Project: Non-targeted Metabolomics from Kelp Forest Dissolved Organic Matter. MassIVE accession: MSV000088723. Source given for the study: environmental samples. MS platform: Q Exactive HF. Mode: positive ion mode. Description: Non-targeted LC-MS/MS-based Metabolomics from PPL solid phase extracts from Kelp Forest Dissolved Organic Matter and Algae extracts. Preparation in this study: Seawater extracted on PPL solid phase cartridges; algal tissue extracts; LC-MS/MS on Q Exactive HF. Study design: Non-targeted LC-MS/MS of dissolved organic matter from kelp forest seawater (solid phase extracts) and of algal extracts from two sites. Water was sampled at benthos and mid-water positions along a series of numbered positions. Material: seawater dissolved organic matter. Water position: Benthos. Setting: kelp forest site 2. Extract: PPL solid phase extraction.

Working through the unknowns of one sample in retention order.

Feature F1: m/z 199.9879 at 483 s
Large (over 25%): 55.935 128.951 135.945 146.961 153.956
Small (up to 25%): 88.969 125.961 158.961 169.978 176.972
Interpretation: Likely inorganic or metal-containing ion. (p = 0.80)

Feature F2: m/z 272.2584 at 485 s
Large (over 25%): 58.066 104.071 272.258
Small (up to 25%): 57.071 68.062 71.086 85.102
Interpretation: [M+H]+ of C16H33NO2; probably 2-(Dodecyldimethylammonio)acetate, CCCCCCCCCCCC[N+](C)(C)CC(=O)[O-] or a near isomer. Class: Carboxylic acids and derivatives. (p = 0.82).
Possible structures for C16H33NO2 [M+H]+ (probability): 0.82 2-(Dodecyldimethylammonio)acetate, CCCCCCCCCCCC[N+](C)(C)CC(=O)[O-]; 0.18 not listed
Assigned peaks: 272.258 = C16H34NO2+ (precursor); 104.071 = C4H10NO2+; 85.102 = C6H13+; 71.086 = C5H11+; 58.066 = C3H8N+; 57.071 = C4H9+

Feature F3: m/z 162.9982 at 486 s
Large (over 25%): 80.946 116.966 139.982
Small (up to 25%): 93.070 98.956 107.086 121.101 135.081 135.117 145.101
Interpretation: Likely inorganic or metal-containing ion. A better scan would help confirm this. (p = 0.78)

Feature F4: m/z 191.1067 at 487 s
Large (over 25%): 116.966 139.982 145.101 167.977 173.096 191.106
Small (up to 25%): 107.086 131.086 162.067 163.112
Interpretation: The ion is C12H15O2+. (p = 1.00).
Possible structures for C12H14O2 [M+H]+ (probability): 0.14 Ligustilide, CCCC=C1OC(=O)C2=C1CCC=C2; 0.86 not listed
Assigned peaks: 191.106 = C12H15O2+ (precursor); 173.096 = C12H13O+ loss of H2O; 163.112 = C11H15O+ loss of CO; 162.067 = C10H10O2+•; 145.101 = C11H13+ loss of CH2O2; 131.086 = C10H11+ loss of C2H4O2; 107.086 = C8H11+ loss of C4H4O2

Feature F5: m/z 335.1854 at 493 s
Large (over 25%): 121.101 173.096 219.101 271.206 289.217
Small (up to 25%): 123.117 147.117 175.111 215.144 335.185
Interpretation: The ion is C19H27O5+. A better scan would help confirm this. (p = 0.94).
Assigned peaks: 335.185 = C19H27O5+ (precursor); 219.101 = C13H15O3+; 215.144 = C15H19O+; 175.111 = C12H15O+; 173.096 = C12H13O+; 147.117 = C11H15+; 123.117 = C9H15+; 121.101 = C9H13+

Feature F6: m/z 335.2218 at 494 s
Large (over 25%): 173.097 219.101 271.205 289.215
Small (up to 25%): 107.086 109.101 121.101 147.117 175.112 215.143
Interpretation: Likely formula C20H30O4 ([M+H]+, ion C20H31O4+). (p = 0.85).
Assigned peaks: 219.101 = C13H15O3+; 215.143 = C15H19O+; 175.112 = C12H15O+; 173.097 = C12H13O+; 147.117 = C11H15+; 121.101 = C9H13+; 109.101 = C8H13+; 107.086 = C8H11+

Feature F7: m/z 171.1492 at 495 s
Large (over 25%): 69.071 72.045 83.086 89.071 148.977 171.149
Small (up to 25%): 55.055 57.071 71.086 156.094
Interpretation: Tentatively 3-Cyclohexyl-1,1-dimethylurea, CN(C)C(=O)NC1CCCCC1 (C9H18N2O, [M+H]+). (p = 0.52).
Possible structures for C9H18N2O [M+H]+ (probability): 0.52 3-Cyclohexyl-1,1-dimethylurea, CN(C)C(=O)NC1CCCCC1; 0.48 not listed
Assigned peaks: 171.149 = C9H19N2O+ (precursor); 89.071 = C3H9N2O+ loss of C6H10; 83.086 = C6H11+ loss of C3H8N2O; 72.045 = C3H6NO+ loss of C6H13N; 71.086 = C5H11+; 69.071 = C5H9+; 57.071 = C4H9+; 55.055 = C4H7+

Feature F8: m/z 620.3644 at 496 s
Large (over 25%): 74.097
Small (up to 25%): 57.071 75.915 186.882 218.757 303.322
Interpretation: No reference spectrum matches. Ranked ion formulas (unconfirmed): C30H54NO12+ (score 0.11, explains 38%). Small ions: 74.097 C4H12N+.

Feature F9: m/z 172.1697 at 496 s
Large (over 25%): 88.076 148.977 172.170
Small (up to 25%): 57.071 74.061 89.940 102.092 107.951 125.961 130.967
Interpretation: Likely formula C10H21NO ([M+H]+, ion C10H22NO+). (p = 0.99).
Possible structures for C10H21NO [M+H]+ (probability): 0.42 Decanamide, CCCCCCCCCC(N)=O; 0.58 not listed
Assigned peaks: 172.170 = C10H22NO+ (precursor); 102.092 = C5H12NO+ loss of C5H10; 88.076 = C4H10NO+ loss of C6H12; 74.061 = C3H8NO+ loss of C7H14; 57.071 = C4H9+

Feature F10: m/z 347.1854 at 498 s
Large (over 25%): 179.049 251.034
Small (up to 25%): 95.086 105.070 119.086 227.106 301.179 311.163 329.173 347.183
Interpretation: The ion is C20H27O5+. Some main peaks are unassigned, so the spectrum may be mixed.

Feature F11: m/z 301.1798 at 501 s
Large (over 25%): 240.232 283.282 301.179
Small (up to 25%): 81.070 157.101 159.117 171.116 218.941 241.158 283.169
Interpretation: Best ion formula, uncertain: C19H25O3+.

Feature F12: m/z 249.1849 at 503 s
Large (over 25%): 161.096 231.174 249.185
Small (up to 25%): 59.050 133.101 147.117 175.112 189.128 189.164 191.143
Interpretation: Likely formula C16H24O2 ([M+H]+, ion C16H25O2+). (p = 0.82).
Assigned peaks: 249.185 = C16H25O2+ (precursor); 231.174 = C16H23O+ loss of H2O; 191.143 = C13H19O+ loss of C3H6O; 189.164 = C14H21+ loss of C2H4O2; 189.128 = C13H17O+ loss of C3H8O; 175.112 = C12H15O+ loss of C4H10O; 161.096 = C11H13O+ loss of C5H12O; 147.117 = C11H15+; 133.101 = C10H13+; 59.050 = C3H7O+

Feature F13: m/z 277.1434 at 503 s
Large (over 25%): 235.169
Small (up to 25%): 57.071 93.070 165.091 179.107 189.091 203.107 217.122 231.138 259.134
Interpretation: The ion is C16H21O4+.

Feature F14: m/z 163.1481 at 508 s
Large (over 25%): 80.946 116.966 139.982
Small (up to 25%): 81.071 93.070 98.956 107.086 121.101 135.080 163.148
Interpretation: The ion is C12H19+. Possibly formed in the source. Some main peaks are unassigned, so the spectrum may be mixed.

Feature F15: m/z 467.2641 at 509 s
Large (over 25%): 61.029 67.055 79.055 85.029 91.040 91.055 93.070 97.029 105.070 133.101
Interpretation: Probably MGMG 16:4, C25H40O9, as [M+H-H2O]+. (p = 0.77).
Assigned peaks: 133.101 = C10H13+; 105.070 = C8H9+; 97.029 = C5H5O2+; 93.070 = C7H9+; 91.055 = C7H7+; 91.040 = C3H7O3+; 85.029 = C4H5O2+; 79.055 = C6H7+; 67.055 = C5H7+; 61.029 = C2H5O2+
